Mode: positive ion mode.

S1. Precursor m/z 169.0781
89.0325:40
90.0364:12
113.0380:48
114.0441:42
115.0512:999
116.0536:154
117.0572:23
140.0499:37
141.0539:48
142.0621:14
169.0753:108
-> The ion is C11H9N2+. A better scan would help confirm this. Some main peaks are unassigned, so the spectrum may be mixed. tR 6.5 min.

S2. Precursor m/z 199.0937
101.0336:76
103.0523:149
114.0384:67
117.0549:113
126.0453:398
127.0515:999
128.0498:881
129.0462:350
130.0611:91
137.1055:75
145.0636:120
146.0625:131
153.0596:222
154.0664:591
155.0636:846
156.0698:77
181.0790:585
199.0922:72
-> Low-mass fragments fit 117.0549 C5H9O3+. Formula: undetermined. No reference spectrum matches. tR 6.5 min.

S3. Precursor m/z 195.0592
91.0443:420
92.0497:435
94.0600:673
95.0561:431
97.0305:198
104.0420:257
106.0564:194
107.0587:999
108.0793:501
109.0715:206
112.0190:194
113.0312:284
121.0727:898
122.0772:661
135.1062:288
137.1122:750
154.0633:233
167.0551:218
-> Low-mass fragments fit 92.0497 C6H6N+. Formula: undetermined. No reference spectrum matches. tR 6.5 min.

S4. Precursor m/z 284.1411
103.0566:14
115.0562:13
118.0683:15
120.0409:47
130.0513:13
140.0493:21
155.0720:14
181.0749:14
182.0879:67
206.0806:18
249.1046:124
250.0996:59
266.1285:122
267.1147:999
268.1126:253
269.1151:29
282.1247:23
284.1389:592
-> Likely metal adduct ion. tR 6.6 min.

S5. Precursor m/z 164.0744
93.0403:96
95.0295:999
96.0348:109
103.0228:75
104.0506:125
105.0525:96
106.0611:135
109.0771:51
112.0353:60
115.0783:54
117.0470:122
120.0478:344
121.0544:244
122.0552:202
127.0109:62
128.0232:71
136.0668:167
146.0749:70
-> Formula: undetermined. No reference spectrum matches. tR 6.6 min.

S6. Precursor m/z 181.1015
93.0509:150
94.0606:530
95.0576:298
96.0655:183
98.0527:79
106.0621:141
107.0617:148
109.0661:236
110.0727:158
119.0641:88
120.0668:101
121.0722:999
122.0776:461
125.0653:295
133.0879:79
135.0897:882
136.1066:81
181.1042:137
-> Formula: undetermined. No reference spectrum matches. tR 6.6 min.

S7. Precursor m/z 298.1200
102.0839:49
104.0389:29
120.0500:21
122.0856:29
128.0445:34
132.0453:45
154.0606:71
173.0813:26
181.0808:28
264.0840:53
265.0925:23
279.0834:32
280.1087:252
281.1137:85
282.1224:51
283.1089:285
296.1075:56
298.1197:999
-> Ion C16H16N3O3+, likely [M+H]+ of C16H15N3O3; structure open. tR 6.6 min.

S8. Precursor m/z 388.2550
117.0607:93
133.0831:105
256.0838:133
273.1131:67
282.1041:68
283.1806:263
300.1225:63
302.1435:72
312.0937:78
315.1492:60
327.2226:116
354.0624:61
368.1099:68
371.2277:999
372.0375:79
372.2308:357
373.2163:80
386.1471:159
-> Mass differences fit NH3 to 371.2277. Ranked ion formulas (unconfirmed): C20H38NO4S+ 0.13. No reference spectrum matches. tR 6.7 min.

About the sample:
Organism: Bacillus velezensis
Acquired on: micrOTOF-Q II
Preparation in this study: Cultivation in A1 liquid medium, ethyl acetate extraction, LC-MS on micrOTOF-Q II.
Medium: A1 liquid medium
Extract: ethyl acetate
Material: culture extract
Project: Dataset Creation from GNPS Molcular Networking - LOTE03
